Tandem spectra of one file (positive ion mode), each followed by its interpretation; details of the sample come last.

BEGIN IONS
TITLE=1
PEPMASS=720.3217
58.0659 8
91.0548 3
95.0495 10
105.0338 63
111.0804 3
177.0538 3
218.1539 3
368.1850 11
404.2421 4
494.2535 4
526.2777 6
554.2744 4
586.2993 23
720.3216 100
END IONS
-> Ion C36H50NO14+, likely [M+H]+ of C36H49NO14; structure open. Collision energy 27.5.
Annotated peaks: 58.0659 C3H8N+ | 91.0548 C7H7+ | 95.0495 C6H7O+ | 105.0338 C7H5O+ | 111.0804 C7H11O+ | 177.0538 C10H9O3+ | 218.1539 C14H20NO+ | 368.1850 C22H26NO4+ | 404.2421 C23H34NO5+ | 494.2535 C29H36NO6+ | 554.2744 C31H40NO8+ | 720.3216 C36H50NO14+ precursor

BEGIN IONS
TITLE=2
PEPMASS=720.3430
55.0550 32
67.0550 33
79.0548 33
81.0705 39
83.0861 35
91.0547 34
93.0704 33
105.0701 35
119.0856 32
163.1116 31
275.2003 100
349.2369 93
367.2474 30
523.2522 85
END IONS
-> Ion C33H54NO16+, likely [M+NH4]+ of C33H50O16; structure open. Collision energy 27.5.
Annotated peaks: 55.0550 C4H7+ | 67.0550 C5H7+ | 79.0548 C6H7+ | 81.0705 C6H9+ | 83.0861 C6H11+ | 91.0547 C7H7+ | 93.0704 C7H9+ | 105.0701 C8H9+ | 119.0856 C9H11+ | 163.1116 C11H15O+ | 275.2003 C18H27O2+ | 349.2369 C21H33O4+ | 367.2474 C21H35O5+ | 523.2522 C27H39O10+

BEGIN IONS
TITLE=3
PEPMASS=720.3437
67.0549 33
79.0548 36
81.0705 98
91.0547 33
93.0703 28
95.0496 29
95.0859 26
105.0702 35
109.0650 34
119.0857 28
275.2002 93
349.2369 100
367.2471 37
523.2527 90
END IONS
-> Ion C33H54NO16+, likely [M+NH4]+ of C33H50O16; structure open. Collision energy 27.5.
Annotated peaks: 67.0549 C5H7+ | 79.0548 C6H7+ | 81.0705 C6H9+ | 91.0547 C7H7+ | 93.0703 C7H9+ | 95.0496 C6H7O+ | 95.0859 C7H11+ | 105.0702 C8H9+ | 109.0650 C7H9O+ | 119.0857 C9H11+ | 275.2002 C18H27O2+ | 349.2369 C21H33O4+ | 367.2471 C21H35O5+ | 523.2527 C27H39O10+

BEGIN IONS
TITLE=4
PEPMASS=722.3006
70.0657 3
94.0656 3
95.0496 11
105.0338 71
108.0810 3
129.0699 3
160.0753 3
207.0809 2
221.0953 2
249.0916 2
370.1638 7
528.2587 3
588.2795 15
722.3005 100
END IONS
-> Best ion formula, uncertain: C35H48NO15+. Collision energy 27.5.
Annotated peaks: 70.0657 C4H8N+ | 94.0656 C6H8N+ | 95.0496 C6H7O+ | 105.0338 C7H5O+ | 160.0753 C10H10NO+ | 370.1638 C21H24NO5+ | 528.2587 C29H38NO8+ | 588.2795 C31H42NO10+ | 722.3005 C35H48NO15+ precursor

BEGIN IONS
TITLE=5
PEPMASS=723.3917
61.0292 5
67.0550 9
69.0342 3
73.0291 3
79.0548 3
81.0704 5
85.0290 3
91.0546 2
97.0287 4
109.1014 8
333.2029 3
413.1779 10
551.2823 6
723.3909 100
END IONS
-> Small ions: 109.1014 C8H13+, 97.0287 C5H5O2+, 91.0546 C7H7+, 85.0290 C4H5O2+, 81.0704 C6H9+, 79.0548 C6H7+, 73.0291 C3H5O2+, 69.0342 C4H5O+, 67.0550 C5H7+, 61.0292 C2H5O2+. Commonly read as 91.0546 (benzyl or tropylium), though other structures fit. Ranked ion formulas (unconfirmed): C36H60NaO13+, score 0.27. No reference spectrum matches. Collision energy 27.5.

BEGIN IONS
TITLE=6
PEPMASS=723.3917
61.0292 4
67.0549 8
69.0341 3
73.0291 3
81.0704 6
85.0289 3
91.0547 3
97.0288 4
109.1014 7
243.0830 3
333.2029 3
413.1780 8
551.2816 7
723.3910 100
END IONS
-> Small ions: 109.1014 C8H13+, 97.0288 C5H5O2+, 91.0547 C7H7+, 85.0289 C4H5O2+, 81.0704 C6H9+, 73.0291 C3H5O2+, 69.0341 C4H5O+, 67.0549 C5H7+, 61.0292 C2H5O2+. Commonly read as 91.0547 (benzyl or tropylium), though other structures fit. Formula: undetermined. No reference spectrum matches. Collision energy 27.5.

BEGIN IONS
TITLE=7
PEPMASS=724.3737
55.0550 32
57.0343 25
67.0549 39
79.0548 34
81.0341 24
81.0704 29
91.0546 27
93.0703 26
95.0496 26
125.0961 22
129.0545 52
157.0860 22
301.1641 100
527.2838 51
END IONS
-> Ion C33H58NO16+, likely [M+NH4]+ of C33H54O16; structure open. Collision energy 27.5.
Annotated peaks: 55.0550 C4H7+ | 57.0343 C3H5O+ | 67.0549 C5H7+ | 79.0548 C6H7+ | 81.0341 C5H5O+ | 81.0704 C6H9+ | 91.0546 C7H7+ | 93.0703 C7H9+ | 95.0496 C6H7O+ | 125.0961 C8H13O+ | 129.0545 C6H9O3+ | 157.0860 C8H13O3+ | 301.1641 C15H25O6+ | 527.2838 C27H43O10+

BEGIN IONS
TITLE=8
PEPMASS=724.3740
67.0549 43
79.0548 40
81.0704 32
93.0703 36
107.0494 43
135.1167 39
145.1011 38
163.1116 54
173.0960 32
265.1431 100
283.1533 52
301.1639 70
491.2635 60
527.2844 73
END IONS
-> Small ions: 145.1011 C11H13+, 135.1167 C10H15+, 107.0494 C7H7O+, 93.0703 C7H9+, 81.0704 C6H9+, 79.0548 C6H7+, 67.0549 C5H7+. Formula: undetermined. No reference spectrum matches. Collision energy 27.5.

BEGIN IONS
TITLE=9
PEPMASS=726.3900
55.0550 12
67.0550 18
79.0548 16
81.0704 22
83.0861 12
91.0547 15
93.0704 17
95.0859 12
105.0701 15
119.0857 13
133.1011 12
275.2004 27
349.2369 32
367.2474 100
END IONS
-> Ranked ion formulas (unconfirmed): C33H60NO16+, score 0.77. Top candidate: [M+NH4]+ of C33H56O16. If C33H60NO16+: assigned ions: 367.2474 C21H35O5+, 349.2369 C21H33O4+, 275.2004 C18H27O2+, 133.1011 C10H13+, 119.0857 C9H11+, 105.0701 C8H9+, 95.0859 C7H11+, 93.0704 C7H9+, 91.0547 C7H7+, 83.0861 C6H11+, 81.0704 C6H9+, 79.0548 C6H7+, 67.0550 C5H7+, 55.0550 C4H7+. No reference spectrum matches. Collision energy 27.5.

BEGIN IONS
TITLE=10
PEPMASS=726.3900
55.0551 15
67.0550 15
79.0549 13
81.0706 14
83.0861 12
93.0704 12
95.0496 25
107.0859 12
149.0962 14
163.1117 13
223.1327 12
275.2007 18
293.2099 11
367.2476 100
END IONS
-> Ranked ion formulas (unconfirmed): C33H60NO16+, score 0.56. Top candidate: [M+NH4]+ of C33H56O16. If C33H60NO16+: assigned ions: 367.2476 C21H35O5+, 275.2007 C18H27O2+, 223.1327 C13H19O3+, 163.1117 C11H15O+, 149.0962 C10H13O+, 107.0859 C8H11+, 95.0496 C6H7O+, 93.0704 C7H9+, 83.0861 C6H11+, 81.0706 C6H9+, 79.0549 C6H7+, 67.0550 C5H7+, 55.0551 C4H7+. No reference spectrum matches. Collision energy 27.5.

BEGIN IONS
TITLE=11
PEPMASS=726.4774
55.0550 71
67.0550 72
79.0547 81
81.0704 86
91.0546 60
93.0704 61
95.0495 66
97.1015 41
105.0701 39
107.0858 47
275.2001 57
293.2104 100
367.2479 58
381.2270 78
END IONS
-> Ranked ion formulas (unconfirmed): C39H68NO11+, score 0.66. If C39H68NO11+: fragments: 381.2270 C21H33O6+, 367.2479 C21H35O5+, 293.2104 C18H29O3+, 275.2001 C18H27O2+, 107.0858 C8H11+, 105.0701 C8H9+, 97.1015 C7H13+, 95.0495 C6H7O+, 93.0704 C7H9+, 91.0546 C7H7+, 81.0704 C6H9+, 79.0547 C6H7+, 67.0550 C5H7+, 55.0550 C4H7+. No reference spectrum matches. Collision energy 27.5.

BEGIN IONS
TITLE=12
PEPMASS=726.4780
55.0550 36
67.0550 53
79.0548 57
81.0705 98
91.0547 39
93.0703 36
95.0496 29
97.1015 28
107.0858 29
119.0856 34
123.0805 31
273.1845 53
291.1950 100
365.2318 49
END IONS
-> Best ion formula, uncertain: C39H68NO11+. Collision energy 27.5.
Annotated peaks: 55.0550 C4H7+ | 67.0550 C5H7+ | 79.0548 C6H7+ | 81.0705 C6H9+ | 91.0547 C7H7+ | 93.0703 C7H9+ | 95.0496 C6H7O+ | 97.1015 C7H13+ | 107.0858 C8H11+ | 119.0856 C9H11+ | 123.0805 C8H11O+ | 273.1845 C18H25O2+ | 291.1950 C18H27O3+ | 365.2318 C21H33O5+

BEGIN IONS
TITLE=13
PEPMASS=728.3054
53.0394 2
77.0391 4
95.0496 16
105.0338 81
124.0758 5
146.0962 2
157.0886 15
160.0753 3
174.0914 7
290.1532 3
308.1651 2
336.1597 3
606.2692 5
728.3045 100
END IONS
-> Ranked ion formulas (unconfirmed): C41H46NO11+, score 0.63. Top candidate: [M+H]+ of C41H45NO11. If C41H46NO11+: main product ions: 606.2692 C34H40NO9+, 174.0914 C11H12NO+, 124.0758 C7H10NO+, 105.0338 C7H5O+, 95.0496 C6H7O+, 77.0391 C6H5+. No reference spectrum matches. Collision energy 27.5.

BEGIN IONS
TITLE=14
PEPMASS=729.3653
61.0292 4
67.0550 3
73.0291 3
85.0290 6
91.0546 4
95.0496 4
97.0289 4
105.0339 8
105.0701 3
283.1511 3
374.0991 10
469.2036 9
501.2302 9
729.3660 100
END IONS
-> Small ions: 105.0701 C8H9+, 97.0289 C5H5O2+, 95.0496 C6H7O+, 91.0546 C7H7+, 85.0290 C4H5O2+, 73.0291 C3H5O2+, 67.0550 C5H7+, 61.0292 C2H5O2+. Commonly read as 91.0546 (benzyl or tropylium), though other structures fit. Formula: undetermined. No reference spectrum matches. Collision energy 27.5.

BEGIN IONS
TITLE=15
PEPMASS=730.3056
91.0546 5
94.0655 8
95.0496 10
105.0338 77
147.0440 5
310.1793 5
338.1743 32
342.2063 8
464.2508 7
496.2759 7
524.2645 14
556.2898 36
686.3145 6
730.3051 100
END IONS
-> Ion C37H48NO14+, likely [M+H]+ of C37H47NO14; structure open. Collision energy 27.5.
Annotated peaks: 91.0546 C7H7+ | 94.0655 C6H8N+ | 95.0496 C6H7O+ | 105.0338 C7H5O+ | 147.0440 C9H7O2+ | 310.1793 C20H24NO2+ | 338.1743 C21H24NO3+ | 342.2063 C21H28NO3+ | 464.2508 C21H38NO10+ | 524.2645 C30H38NO7+ | 556.2898 C31H42NO8+ | 730.3051 C37H48NO14+ precursor

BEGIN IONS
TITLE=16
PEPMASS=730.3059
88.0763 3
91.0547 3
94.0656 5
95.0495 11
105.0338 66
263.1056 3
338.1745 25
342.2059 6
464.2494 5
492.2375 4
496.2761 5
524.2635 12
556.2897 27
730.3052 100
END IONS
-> Ion C37H48NO14+, likely [M+H]+ of C37H47NO14; structure open. Collision energy 27.5.
Annotated peaks: 88.0763 C4H10NO+ | 91.0547 C7H7+ | 94.0656 C6H8N+ | 95.0495 C6H7O+ | 105.0338 C7H5O+ | 338.1745 C21H24NO3+ | 342.2059 C21H28NO3+ | 464.2494 C21H38NO10+ | 492.2375 C29H34NO6+ | 524.2635 C30H38NO7+ | 556.2897 C31H42NO8+ | 730.3052 C37H48NO14+ precursor

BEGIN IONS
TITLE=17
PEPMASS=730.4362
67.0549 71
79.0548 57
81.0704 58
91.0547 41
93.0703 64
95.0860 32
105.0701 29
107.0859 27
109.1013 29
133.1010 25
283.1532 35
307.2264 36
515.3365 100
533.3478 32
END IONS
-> Ion C37H64NO13+, likely [M+NH4]+ of C37H60O13; structure open. Collision energy 27.5.
Annotated peaks: 67.0549 C5H7+ | 79.0548 C6H7+ | 81.0704 C6H9+ | 91.0547 C7H7+ | 93.0703 C7H9+ | 95.0860 C7H11+ | 105.0701 C8H9+ | 107.0859 C8H11+ | 109.1013 C8H13+ | 133.1010 C10H13+ | 283.1532 C15H23O5+ | 307.2264 C19H31O3+ | 533.3478 C31H49O7+

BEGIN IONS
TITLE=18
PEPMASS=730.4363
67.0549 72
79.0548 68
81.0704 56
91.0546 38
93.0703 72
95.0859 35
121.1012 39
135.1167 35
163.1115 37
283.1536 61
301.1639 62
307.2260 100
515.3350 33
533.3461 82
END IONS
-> Ion C37H64NO13+, likely [M+NH4]+ of C37H60O13; structure open. Collision energy 27.5.
Annotated peaks: 67.0549 C5H7+ | 79.0548 C6H7+ | 81.0704 C6H9+ | 91.0546 C7H7+ | 93.0703 C7H9+ | 95.0859 C7H11+ | 121.1012 C9H13+ | 135.1167 C10H15+ | 163.1115 C11H15O+ | 283.1536 C15H23O5+ | 301.1639 C15H25O6+ | 307.2260 C19H31O3+ | 533.3461 C31H49O7+

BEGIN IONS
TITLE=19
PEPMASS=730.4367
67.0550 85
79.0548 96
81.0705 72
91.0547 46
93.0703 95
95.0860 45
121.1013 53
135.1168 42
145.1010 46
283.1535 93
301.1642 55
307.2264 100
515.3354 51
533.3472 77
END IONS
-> Ion C37H64NO13+, likely [M+NH4]+ of C37H60O13; structure open. Collision energy 27.5.
Annotated peaks: 67.0550 C5H7+ | 79.0548 C6H7+ | 81.0705 C6H9+ | 91.0547 C7H7+ | 93.0703 C7H9+ | 95.0860 C7H11+ | 121.1013 C9H13+ | 135.1168 C10H15+ | 145.1010 C11H13+ | 283.1535 C15H23O5+ | 301.1642 C15H25O6+ | 307.2264 C19H31O3+ | 533.3472 C31H49O7+

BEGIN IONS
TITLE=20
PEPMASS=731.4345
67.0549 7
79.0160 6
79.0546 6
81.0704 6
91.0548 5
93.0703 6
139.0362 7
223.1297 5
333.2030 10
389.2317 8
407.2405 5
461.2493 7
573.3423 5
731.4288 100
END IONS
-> Small ions: 93.0703 C7H9+, 91.0548 C7H7+, 81.0704 C6H9+, 79.0546 C6H7+, 67.0549 C5H7+. Commonly read as 91.0548 (benzyl or tropylium), though other structures fit. Ranked ion formulas (unconfirmed): C39H64NaO11+, score 0.20. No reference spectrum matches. Collision energy 27.5.

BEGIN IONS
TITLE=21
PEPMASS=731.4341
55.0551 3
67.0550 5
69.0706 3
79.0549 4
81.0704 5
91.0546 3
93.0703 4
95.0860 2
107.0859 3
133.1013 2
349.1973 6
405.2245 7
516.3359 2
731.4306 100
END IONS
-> Small ions: 133.1013 C10H13+, 107.0859 C8H11+, 95.0860 C7H11+, 93.0703 C7H9+, 91.0546 C7H7+, 81.0704 C6H9+, 79.0549 C6H7+, 69.0706 C5H9+, 67.0550 C5H7+. Commonly read as 91.0546 (benzyl or tropylium), though other structures fit. Ranked ion formulas (unconfirmed): C39H64NaO11+, score 0.09. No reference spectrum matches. Collision energy 27.5.

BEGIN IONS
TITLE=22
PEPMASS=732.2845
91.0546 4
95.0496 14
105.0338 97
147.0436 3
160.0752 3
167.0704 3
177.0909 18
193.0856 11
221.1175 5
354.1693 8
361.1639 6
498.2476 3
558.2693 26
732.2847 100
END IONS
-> Best ion formula, uncertain: C36H46NO15+. Collision energy 27.5.
Annotated peaks: 95.0496 C6H7O+ | 105.0338 C7H5O+ | 177.0909 C11H13O2+ | 193.0856 C11H13O3+ | 221.1175 C13H17O3+ | 354.1693 C21H24NO4+ | 361.1639 C20H25O6+ | 558.2693 C30H40NO9+ | 732.2847 C36H46NO15+ precursor

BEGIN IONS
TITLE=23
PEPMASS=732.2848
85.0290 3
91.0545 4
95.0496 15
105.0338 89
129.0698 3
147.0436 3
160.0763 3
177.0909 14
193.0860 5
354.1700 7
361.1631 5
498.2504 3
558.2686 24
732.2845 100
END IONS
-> Best ion formula, uncertain: C36H46NO15+. Collision energy 27.5.
Annotated peaks: 95.0496 C6H7O+ | 105.0338 C7H5O+ | 177.0909 C11H13O2+ | 193.0860 C11H13O3+ | 354.1700 C21H24NO4+ | 558.2686 C30H40NO9+ | 732.2845 C36H46NO15+ precursor

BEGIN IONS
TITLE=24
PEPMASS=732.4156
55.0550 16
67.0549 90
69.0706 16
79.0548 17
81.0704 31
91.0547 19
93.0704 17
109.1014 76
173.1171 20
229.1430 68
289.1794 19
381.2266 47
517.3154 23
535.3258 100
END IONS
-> Ion C36H62NO14+, likely [M+NH4]+ of C36H58O14; structure open. Collision energy 27.5.
Annotated peaks: 55.0550 C4H7+ | 67.0549 C5H7+ | 69.0706 C5H9+ | 79.0548 C6H7+ | 81.0704 C6H9+ | 91.0547 C7H7+ | 93.0704 C7H9+ | 109.1014 C8H13+ | 173.1171 C9H17O3+ | 229.1430 C12H21O4+ | 289.1794 C18H25O3+ | 381.2266 C21H33O6+ | 535.3258 C30H47O8+

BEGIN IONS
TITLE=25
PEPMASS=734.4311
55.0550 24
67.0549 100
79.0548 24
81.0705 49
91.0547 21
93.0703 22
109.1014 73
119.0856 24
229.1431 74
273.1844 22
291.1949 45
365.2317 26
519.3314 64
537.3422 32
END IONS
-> Ion C36H64NO14+, likely [M+NH4]+ of C36H60O14; structure open. Collision energy 27.5.
Annotated peaks: 55.0550 C4H7+ | 67.0549 C5H7+ | 79.0548 C6H7+ | 81.0705 C6H9+ | 91.0547 C7H7+ | 93.0703 C7H9+ | 109.1014 C8H13+ | 119.0856 C9H11+ | 229.1431 C12H21O4+ | 273.1844 C18H25O2+ | 291.1949 C18H27O3+ | 365.2317 C21H33O5+ | 537.3422 C30H49O8+

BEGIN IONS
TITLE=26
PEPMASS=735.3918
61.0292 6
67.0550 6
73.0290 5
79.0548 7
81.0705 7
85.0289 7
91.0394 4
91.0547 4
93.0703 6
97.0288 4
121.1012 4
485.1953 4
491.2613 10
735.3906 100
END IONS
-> Small ions: 121.1012 C9H13+, 97.0288 C5H5O2+, 93.0703 C7H9+, 91.0547 C7H7+, 91.0394 C3H7O3+, 85.0289 C4H5O2+, 81.0705 C6H9+, 79.0548 C6H7+, 73.0290 C3H5O2+, 67.0550 C5H7+, 61.0292 C2H5O2+. Commonly read as 91.0547 (benzyl or tropylium), though other structures fit. Ranked ion formulas (unconfirmed): C37H60NaO13+, score 0.11. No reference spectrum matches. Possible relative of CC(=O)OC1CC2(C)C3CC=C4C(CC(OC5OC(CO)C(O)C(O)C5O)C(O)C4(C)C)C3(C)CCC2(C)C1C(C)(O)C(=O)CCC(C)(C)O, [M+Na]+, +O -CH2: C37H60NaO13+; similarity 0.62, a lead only. Collision energy 27.5.

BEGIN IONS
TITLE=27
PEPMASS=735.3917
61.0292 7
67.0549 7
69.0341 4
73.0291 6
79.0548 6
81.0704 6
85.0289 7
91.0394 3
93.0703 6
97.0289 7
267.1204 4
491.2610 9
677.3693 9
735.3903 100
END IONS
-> Ion C37H60NaO13+, likely [M+Na]+ of C37H60O13; structure open. Collision energy 27.5.
Annotated peaks: 61.0292 C2H5O2+ | 67.0549 C5H7+ | 69.0341 C4H5O+ | 73.0291 C3H5O2+ | 79.0548 C6H7+ | 81.0704 C6H9+ | 85.0289 C4H5O2+ | 91.0394 C3H7O3+ | 93.0703 C7H9+ | 97.0289 C5H5O2+ | 267.1204 C12H20NaO5+ | 491.2610 C25H40NaO8+ | 735.3903 C37H60NaO13+ precursor

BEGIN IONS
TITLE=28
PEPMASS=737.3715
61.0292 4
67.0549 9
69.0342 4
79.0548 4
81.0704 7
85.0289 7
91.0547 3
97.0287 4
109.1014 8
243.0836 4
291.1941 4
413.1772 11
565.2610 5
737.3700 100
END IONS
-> Small ions: 109.1014 C8H13+, 97.0287 C5H5O2+, 91.0547 C7H7+, 85.0289 C4H5O2+, 81.0704 C6H9+, 79.0548 C6H7+, 69.0342 C4H5O+, 67.0549 C5H7+, 61.0292 C2H5O2+. Commonly read as 91.0547 (benzyl or tropylium), though other structures fit. Ranked ion formulas (unconfirmed): C36H58NaO14+, score 0.26. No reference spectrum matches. Collision energy 27.5.

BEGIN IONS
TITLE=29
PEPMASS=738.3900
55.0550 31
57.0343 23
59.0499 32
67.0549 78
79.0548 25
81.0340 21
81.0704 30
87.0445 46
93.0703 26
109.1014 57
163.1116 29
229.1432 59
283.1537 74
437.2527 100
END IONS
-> Ranked ion formulas (unconfirmed): C34H60NO16+, score 0.64. Top candidate: [M+NH4]+ of C34H56O16. If C34H60NO16+: main product ions: 437.2527 C24H37O7+, 283.1537 C15H23O5+, 229.1432 C12H21O4+, 163.1116 C11H15O+, 109.1014 C8H13+, 93.0703 C7H9+, 87.0445 C4H7O2+, 81.0704 C6H9+, 81.0340 C5H5O+, 79.0548 C6H7+, 67.0549 C5H7+, 59.0499 C3H7O+, 57.0343 C3H5O+, 55.0550 C4H7+. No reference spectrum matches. Collision energy 27.5.

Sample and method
Species named by the depositors: Aconitum carmichaelii
MS platform: Q Exactive
Data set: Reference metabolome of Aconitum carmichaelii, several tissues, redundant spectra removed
